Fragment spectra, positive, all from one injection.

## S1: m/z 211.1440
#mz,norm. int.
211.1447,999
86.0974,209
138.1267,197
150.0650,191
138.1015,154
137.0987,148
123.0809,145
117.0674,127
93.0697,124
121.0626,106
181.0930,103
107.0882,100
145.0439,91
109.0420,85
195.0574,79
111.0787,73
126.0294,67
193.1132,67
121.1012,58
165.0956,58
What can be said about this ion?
Best ion formula, uncertain: C11H19N2O2+. Elutes at 535 s.

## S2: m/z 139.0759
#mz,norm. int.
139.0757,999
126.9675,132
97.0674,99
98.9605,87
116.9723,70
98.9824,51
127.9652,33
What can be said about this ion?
Best ion formula, uncertain: C8H11O2+. A better scan would help confirm this. Elutes at 539 s.

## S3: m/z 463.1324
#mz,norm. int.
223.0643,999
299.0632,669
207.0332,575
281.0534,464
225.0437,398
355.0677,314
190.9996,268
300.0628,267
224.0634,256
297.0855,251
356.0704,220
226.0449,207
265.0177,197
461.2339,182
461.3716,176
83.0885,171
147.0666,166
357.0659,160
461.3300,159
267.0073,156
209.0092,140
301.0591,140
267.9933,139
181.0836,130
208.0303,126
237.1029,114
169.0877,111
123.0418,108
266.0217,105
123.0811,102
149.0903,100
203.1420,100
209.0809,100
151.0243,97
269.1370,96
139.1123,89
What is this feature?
Fragments with one fitting formula: 139.1123 C9H15O+, 123.0811 C8H11O+. No formula scored well. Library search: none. Elutes at 542 s.

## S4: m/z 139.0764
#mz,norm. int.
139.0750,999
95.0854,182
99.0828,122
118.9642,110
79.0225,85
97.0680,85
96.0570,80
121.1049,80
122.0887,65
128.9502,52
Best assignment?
Composition C8H11O2+; not identified further. A better scan would help confirm this. Elutes at 542 s.

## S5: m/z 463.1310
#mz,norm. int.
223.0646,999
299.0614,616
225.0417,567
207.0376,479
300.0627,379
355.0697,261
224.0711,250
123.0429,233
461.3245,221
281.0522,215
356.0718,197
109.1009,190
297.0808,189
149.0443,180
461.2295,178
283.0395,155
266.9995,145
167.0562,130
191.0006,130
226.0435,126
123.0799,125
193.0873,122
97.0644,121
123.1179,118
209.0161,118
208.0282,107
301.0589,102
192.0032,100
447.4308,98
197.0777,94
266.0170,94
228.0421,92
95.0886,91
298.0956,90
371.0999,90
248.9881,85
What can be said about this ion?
Fragments with one fitting formula: 123.1179 C9H15+, 109.1009 C8H13+. No formula scored well. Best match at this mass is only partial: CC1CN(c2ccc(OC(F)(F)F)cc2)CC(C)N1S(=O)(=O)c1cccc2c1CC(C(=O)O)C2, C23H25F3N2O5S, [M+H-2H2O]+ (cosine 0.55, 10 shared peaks). Elutes at 541 s.

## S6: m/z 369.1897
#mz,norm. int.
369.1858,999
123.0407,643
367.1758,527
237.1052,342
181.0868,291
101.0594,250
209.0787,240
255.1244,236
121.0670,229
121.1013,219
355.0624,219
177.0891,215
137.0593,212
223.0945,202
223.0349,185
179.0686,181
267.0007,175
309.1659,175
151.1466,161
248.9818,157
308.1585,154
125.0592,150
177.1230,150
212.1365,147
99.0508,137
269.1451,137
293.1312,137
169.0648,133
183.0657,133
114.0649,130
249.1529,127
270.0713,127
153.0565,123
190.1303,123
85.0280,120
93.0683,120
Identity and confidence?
Fragments with one fitting formula: 121.1013 C9H13+, 85.0280 C4H5O2+. No formula scored well. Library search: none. Elutes at 542 s.

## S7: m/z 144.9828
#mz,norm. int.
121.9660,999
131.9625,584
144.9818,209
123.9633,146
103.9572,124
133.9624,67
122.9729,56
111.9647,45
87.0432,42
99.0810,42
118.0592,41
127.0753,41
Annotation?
Likely inorganic or metal-containing ion. A better scan would help confirm this. (p = 0.78). Elutes at 532 s.

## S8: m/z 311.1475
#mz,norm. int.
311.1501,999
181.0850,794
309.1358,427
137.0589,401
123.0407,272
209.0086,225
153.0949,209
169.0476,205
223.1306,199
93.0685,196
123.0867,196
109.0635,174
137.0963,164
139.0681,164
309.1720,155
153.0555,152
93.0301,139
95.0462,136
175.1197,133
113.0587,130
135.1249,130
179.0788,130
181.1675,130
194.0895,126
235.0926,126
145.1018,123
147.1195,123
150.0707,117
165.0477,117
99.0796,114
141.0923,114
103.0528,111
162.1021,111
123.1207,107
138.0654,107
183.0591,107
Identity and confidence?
Fragments with one fitting formula: 145.1018 C11H13+, 141.0923 C8H13O2+. No formula scored well. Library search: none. Elutes at 538 s.

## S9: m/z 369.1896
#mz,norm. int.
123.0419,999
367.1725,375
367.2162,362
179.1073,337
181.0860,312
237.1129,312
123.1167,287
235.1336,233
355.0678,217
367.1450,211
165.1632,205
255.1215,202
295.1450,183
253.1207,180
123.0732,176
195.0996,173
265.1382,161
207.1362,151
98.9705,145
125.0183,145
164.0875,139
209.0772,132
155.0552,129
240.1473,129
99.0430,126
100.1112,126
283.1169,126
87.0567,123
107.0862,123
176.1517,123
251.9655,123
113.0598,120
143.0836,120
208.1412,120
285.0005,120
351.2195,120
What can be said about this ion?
Losses from the precursor: C5H7NO3 to 240.1473, C6H10O5 to 207.1362. Fragments with one fitting formula: 123.1167 C9H15+, 107.0862 C8H11+. No formula scored well. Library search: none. Elutes at 534 s.

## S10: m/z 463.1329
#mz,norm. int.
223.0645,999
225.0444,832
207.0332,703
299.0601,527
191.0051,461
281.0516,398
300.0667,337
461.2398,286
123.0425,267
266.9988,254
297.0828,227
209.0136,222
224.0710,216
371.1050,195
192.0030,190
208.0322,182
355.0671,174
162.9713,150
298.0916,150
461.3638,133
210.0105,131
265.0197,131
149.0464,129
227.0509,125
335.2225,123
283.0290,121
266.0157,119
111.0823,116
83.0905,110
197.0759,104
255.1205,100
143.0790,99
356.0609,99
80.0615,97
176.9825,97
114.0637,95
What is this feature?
No formula scored well. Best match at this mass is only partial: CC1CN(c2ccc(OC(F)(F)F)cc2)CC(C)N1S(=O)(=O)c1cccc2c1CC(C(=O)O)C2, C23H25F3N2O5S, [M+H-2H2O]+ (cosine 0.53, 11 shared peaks). Elutes at 540 s.

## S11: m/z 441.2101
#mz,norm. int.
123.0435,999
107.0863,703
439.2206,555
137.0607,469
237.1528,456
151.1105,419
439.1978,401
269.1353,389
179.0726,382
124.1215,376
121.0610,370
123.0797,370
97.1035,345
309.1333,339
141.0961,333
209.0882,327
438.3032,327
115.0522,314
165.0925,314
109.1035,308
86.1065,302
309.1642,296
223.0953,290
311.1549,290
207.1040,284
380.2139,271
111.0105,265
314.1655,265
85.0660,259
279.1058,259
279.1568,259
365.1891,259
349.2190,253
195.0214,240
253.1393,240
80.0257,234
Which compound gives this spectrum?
Losses from the precursor: C6H10O5 to 279.1568. Fragments with one fitting formula: 137.0607 C8H9O2+, 107.0863 C8H11+. No formula scored well. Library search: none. Elutes at 539 s.

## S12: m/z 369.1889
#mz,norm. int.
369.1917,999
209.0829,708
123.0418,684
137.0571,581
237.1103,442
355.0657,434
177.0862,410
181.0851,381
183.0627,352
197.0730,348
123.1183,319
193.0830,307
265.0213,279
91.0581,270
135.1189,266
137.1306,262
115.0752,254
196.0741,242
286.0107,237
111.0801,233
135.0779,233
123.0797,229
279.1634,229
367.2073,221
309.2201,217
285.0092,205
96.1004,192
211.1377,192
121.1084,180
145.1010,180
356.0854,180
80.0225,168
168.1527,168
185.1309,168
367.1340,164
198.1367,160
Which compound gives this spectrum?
Best ion formula, uncertain: C19H29O7+. This spectrum alone may not be enough to confirm it. Much of the strong signal is not assigned to this ion. Elutes at 539 s.

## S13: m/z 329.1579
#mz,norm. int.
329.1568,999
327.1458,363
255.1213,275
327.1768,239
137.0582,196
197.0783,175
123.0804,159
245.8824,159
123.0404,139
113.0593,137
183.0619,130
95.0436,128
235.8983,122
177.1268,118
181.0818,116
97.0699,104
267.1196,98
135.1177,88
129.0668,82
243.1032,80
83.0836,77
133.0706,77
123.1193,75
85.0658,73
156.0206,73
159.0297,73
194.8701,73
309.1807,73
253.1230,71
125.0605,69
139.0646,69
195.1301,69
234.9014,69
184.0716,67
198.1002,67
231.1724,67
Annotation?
Best ion formula, uncertain: C14H26NaO7+. This ion alone may not settle the call. Elutes at 532 s.

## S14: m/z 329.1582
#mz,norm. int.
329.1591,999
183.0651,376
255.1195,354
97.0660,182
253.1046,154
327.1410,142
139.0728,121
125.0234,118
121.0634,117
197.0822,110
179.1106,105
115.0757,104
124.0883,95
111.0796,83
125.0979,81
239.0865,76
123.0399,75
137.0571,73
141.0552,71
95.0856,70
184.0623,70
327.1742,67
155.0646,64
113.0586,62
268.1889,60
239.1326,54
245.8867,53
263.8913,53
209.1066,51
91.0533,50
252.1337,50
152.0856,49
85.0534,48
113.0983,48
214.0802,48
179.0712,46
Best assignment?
Best ion formula, uncertain: C14H26NaO7+. This ion alone may not settle the call. Elutes at 534 s.

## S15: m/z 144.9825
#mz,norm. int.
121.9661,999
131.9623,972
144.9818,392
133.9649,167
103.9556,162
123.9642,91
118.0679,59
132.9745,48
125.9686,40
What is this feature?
Likely inorganic or metal-containing ion. (p = 0.80). Elutes at 533 s.

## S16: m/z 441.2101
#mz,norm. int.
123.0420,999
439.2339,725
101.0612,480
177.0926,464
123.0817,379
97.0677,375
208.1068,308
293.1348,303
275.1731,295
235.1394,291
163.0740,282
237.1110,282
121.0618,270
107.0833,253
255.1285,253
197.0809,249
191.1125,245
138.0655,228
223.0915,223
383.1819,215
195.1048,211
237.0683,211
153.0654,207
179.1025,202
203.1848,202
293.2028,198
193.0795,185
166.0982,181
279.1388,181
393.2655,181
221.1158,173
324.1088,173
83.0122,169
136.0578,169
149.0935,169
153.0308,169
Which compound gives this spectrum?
Fragments with one fitting formula: 123.0817 C8H11O+, 83.0122 C4H3O2+. No formula scored well. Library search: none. Elutes at 541 s.

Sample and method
Sample origin: Eggerthella lenta
MS platform: maXis
Preparation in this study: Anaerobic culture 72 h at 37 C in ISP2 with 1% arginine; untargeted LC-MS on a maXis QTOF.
Time: 72 h
Setting: anaerobic, 37 C
Method: maXis
Medium: ISP2 with 1% arginine
Strain: DSM2243UCSF
Dataset: UCSF E lenta cultures of 30 isolates
Tags: culture
Accession: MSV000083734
